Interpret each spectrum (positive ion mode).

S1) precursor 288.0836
{101.059, 0.05} C5H9O2+
{128.070, 0.50} C6H10NO2+
{156.065, 0.64} C7H10NO3+
{170.041, 0.04}
{174.076, 0.89} C7H12NO4+
{229.085, 0.04}
{242.174, 0.04}
{270.170, 0.10}
{288.084, 1.00} C13H15NNaO5+ (precursor)
Annotation: Tentative composition C13H15NNaO5+. This scan alone may not settle the call. Estimated probability 0.75. Observed at 10.0 min.
Candidates for C13H15NO5 [M+Na]+, with the chance of each: 2-[2-(1,3-oxazolidin-2-yl)ethoxycarbonyl]benzoic acid, O=C(O)c1ccccc1C(=O)OCCC1NCCO1, p=18%; CCC1(O)CON(C(=O)c2ccccc2C(=O)O)C1, p=7%; 2-(1-carboxybutylcarbamoyl)benzoic acid, CCCC(NC(=O)c1ccccc1C(=O)O)C(=O)O, p=5%; 2-[(1-ethoxy-1-oxopropan-2-yl)carbamoyl]benzoic acid, CCOC(=O)C(C)NC(=O)c1ccccc1C(=O)O, p=3%; not listed, p=67%

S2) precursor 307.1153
{67.016, 0.11} C2H4NaO+
{87.044, 0.04} C4H7O2+
{89.060, 1.00} C4H9O2+
{133.086, 0.45} C6H13O3+
{144.078, 0.10}
{166.091, 0.05}
{177.112, 0.18} C8H17O4+
{221.138, 0.05}
{283.175, 0.05}
{307.115, 0.25} C14H20NaO6+ (precursor)
Annotation: Tentative composition C14H20NaO6+. Estimated probability 0.51. Observed at 10.0 min.

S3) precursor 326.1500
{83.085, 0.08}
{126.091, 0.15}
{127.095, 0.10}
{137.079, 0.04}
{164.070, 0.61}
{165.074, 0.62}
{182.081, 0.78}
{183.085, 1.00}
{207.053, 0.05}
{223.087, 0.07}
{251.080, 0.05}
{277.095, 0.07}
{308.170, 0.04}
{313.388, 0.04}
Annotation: Small ions: 126.091 C7H12NO+, 83.085 C6H11+. Observed at 10.0 min.

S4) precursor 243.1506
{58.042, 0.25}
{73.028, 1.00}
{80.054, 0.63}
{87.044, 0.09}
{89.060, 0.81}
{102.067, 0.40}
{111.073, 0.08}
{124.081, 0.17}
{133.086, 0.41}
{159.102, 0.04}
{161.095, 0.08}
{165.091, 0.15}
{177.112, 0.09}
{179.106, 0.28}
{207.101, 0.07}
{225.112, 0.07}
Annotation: Not annotated. Observed at 10.0 min.

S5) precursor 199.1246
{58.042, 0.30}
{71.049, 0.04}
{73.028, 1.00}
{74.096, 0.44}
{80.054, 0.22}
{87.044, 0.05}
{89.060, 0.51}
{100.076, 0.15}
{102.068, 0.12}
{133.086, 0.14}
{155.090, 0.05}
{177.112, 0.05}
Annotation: Small ions: 74.096 C4H12N+. Observed at 10.0 min.

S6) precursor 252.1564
{58.042, 0.05}
{60.895, 0.04}
{64.042, 0.05}
{71.049, 0.06} C4H7O+
{71.930, 0.05}
{73.028, 0.27} C3H5O2+
{80.054, 0.20}
{87.044, 0.07} C4H7O2+
{89.060, 1.00}
{99.016, 0.04}
{102.067, 0.23}
{120.081, 0.20} C8H10N+
{133.086, 0.54}
{133.101, 0.09} C10H13+
{135.986, 0.06}
{136.076, 0.25} C8H10NO+
{144.905, 0.06}
{165.054, 0.15}
{166.086, 0.10}
{177.112, 0.14}
{178.123, 0.10} C11H16NO+ (CH7NaO2 lost)
{182.081, 0.23}
{193.122, 0.09} C12H17O2+ (H6NNaO lost)
{206.119, 0.07}
{252.158, 0.22} C12H23NNaO3+ (precursor)
Annotation: Ion C12H23NNaO3+, likely [M+Na]+ of C12H23NO3; structure open. Another ion of the same compound would help confirm this. Estimated probability 0.76. Observed at 10.0 min.

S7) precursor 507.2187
{50.958, 0.14}
{117.852, 0.16}
{117.971, 0.18}
{129.116, 0.17}
{265.105, 1.00} C12H18NaO5+
{283.102, 0.71} C10H19O9+
{489.189, 0.20}
Annotation: Tentative composition C24H36NaO10+. Estimated probability 0.51. Observed at 10.1 min.

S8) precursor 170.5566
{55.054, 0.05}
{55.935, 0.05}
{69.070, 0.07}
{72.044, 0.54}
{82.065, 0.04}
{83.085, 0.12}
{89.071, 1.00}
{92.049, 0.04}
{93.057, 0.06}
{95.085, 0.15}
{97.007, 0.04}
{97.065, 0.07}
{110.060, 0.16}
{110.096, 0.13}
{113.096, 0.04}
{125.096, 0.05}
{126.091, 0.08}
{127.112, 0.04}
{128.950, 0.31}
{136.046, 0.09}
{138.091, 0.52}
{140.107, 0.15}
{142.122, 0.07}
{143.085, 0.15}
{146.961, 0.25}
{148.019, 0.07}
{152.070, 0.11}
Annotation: No confident match or formula. Observed at 10.1 min.

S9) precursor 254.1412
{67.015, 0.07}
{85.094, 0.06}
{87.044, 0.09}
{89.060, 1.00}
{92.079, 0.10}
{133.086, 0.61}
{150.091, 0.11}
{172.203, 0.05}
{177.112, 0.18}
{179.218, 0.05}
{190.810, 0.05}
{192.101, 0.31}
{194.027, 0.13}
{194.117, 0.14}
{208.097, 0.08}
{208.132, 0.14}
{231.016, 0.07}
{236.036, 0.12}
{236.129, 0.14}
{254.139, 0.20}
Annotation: Small ions: 133.086 C6H13O3+, 89.060 C4H9O2+. Possible markers: 133.086 (polyethylene glycol unit), 89.060 (polyethylene glycol unit). Observed at 10.1 min.

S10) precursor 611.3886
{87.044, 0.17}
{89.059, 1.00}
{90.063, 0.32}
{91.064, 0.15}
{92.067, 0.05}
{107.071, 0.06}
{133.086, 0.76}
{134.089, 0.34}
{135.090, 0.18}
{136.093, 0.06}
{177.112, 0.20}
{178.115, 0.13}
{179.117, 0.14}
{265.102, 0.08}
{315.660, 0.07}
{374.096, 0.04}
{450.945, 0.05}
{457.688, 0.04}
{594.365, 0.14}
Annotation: Small ions: 133.086 C6H13O3+, 107.071 C4H11O3+, 89.059 C4H9O2+, 87.044 C4H7O2+. Possible markers: 133.086 (polyethylene glycol unit), 89.059 (polyethylene glycol unit). Observed at 10.1 min.

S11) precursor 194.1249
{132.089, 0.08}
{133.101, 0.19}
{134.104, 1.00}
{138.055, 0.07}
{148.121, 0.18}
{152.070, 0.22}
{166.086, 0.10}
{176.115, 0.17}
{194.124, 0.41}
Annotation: Tentative composition C12H17O2+. What was isolated is the M+1 isotope of that ion. Observed at 10.1 min.

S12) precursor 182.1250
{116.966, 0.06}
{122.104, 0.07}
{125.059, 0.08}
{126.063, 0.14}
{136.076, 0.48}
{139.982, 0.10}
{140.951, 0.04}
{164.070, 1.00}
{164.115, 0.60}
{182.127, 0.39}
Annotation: Losses from the precursor: H2O to 164.115, C4H8 to 126.063. Observed at 10.1 min.

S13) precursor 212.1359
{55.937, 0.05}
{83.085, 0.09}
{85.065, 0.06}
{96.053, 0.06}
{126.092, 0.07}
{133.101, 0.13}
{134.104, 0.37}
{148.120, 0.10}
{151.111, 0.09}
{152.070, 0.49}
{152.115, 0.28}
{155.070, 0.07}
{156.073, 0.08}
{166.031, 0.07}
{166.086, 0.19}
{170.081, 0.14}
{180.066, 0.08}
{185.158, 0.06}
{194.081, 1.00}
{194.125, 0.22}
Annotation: Ion formula C12H19O3+; adduct and structure open. What was isolated is the M+1 isotope of that ion. Observed at 10.1 min.

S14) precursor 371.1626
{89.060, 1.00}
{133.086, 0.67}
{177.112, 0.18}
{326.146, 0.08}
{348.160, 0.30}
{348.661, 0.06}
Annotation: Small ions: 133.086 C6H13O3+, 89.060 C4H9O2+. Possible markers: 133.086 (polyethylene glycol unit), 89.060 (polyethylene glycol unit). Observed at 10.2 min.

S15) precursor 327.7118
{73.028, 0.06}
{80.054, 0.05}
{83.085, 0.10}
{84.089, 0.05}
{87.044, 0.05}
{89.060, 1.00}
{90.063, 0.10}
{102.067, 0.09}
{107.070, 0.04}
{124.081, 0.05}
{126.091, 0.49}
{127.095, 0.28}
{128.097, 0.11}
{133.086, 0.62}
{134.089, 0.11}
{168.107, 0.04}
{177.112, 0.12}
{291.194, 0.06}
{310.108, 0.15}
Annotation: Small ions: 126.091 C7H12NO+, 89.060 C4H9O2+, 83.085 C6H11+, 73.028 C3H5O2+. Possible markers: 89.060 (polyethylene glycol unit). Observed at 10.2 min.

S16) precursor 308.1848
{55.054, 0.09} C4H7+
{59.049, 0.02} C3H7O+
{83.085, 0.17} C6H11+
{89.059, 0.05}
{101.060, 0.07} C5H9O2+
{123.044, 0.03} C7H7O2+
{126.091, 0.39} C7H12NO+
{133.086, 0.04}
{138.091, 0.02} C8H12NO+
{140.106, 0.12} C8H14NO+
{151.039, 0.05} C8H7O3+
{165.054, 0.11} C9H9O3+
{203.107, 0.03} C13H15O2+
{208.133, 0.22} C12H18NO2+
{210.896, 0.02}
{217.122, 0.06} C14H17O2+ (C3H9NO2 lost)
{223.026, 0.03}
{227.106, 0.04} C15H15O2+ (C2H11NO2 lost)
{245.116, 0.13} C15H17O3+ (C2H9NO lost)
{248.127, 0.04} C14H18NO3+ (C3H8O lost)
{262.143, 0.03} C15H20NO3+ (C2H6O lost)
{263.127, 0.24} C15H19O4+ (C2H7N lost)
{273.130, 0.07}
{285.028, 0.03}
{285.059, 0.02}
{290.136, 0.32}
{308.185, 1.00} C17H26NO4+ (precursor)
Annotation: Tentative composition C17H26NO4+. Estimated probability 0.80. Observed at 10.2 min.

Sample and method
Source: Homo sapiens
Treatment: vegan diet
Material: stool
Extract: lyophilized
Method: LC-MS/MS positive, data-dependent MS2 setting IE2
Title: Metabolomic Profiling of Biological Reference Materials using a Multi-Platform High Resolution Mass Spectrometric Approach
Keywords: Metabolomics, Biofluid
